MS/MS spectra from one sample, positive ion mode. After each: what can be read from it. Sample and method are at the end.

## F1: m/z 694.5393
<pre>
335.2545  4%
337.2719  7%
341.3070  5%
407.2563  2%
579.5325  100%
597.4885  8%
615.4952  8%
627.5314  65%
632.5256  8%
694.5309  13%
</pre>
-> Best ion formula, uncertain: C37H77NO8P+. A better scan would help confirm this. tR 6.9 min.

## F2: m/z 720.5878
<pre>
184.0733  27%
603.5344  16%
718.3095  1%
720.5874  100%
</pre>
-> C40H83NO7P+; most likely C40H82NO7P as [M+H]+. No structure assigned. Class: Glycerophospholipids. tR 7.0 min.
Fragment ions: m/z 184.0733 C5H15NO4P+; m/z 603.5344 C39H71O4+ loss of CH12NO3P; m/z 720.5874 precursor

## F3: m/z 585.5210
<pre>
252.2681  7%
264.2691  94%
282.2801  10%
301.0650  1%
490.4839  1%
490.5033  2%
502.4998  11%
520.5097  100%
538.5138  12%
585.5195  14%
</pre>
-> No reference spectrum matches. Formula candidates: C34H69N2O5+ (82% of fragment height). tR 6.8 min.

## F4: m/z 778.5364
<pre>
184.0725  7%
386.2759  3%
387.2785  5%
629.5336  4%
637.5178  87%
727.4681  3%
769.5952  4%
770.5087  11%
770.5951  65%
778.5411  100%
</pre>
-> Ion formula C44H77NO8P+; adduct and structure open. tR 6.6 min.

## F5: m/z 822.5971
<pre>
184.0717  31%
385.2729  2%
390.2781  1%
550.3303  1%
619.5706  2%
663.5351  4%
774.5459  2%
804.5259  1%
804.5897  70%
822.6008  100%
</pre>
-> Best ion formula, uncertain: C47H85NO8P+. tR 6.7 min.
Fragment ions: m/z 804.5897 C47H83NO7P+ loss of H2O; m/z 822.6008 precursor

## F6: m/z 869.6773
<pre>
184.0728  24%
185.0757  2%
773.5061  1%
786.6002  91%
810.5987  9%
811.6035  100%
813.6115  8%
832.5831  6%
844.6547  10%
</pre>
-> Best ion formula, uncertain: C49H94N2O8P+. tR 6.9 min.
Fragment ions: m/z 184.0728 C5H15NO4P+; m/z 786.6002 C44H85NO8P+ loss of C5H9N; m/z 810.5987 C46H85NO8P+ loss of C3H9N; m/z 813.6115 C45H86N2O8P+ loss of C4H8

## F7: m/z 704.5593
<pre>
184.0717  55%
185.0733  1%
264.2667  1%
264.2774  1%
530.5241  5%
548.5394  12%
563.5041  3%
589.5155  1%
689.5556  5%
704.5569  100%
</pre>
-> Ion formula C39H79NO7P+; adduct and structure open. A better scan would help confirm this. tR 6.6 min.

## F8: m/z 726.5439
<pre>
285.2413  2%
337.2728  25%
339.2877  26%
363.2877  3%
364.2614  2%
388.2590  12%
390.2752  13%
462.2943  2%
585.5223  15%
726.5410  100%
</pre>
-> Ion formula C41H77NO7P+; adduct and structure open. Class: Glycerophospholipids. tR 6.8 min.
Fragment ions: m/z 285.2413 C17H33O3+; m/z 337.2728 C21H37O3+; m/z 364.2614 C18H39NO4P+; m/z 390.2752 C20H41NO4P+; m/z 585.5223 C39H69O3+ loss of C2H8NO4P; m/z 726.5410 precursor

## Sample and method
Organism: Rattus norvegicus
Preparation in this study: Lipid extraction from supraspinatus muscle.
Time: 60 days after surgery
Setting: left shoulder
Material: supraspinatus muscle
Health: rotator cuff tear
Study: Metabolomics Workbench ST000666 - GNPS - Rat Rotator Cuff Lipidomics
Tags: Metabolomics Workbench, ST000666, MS analysis
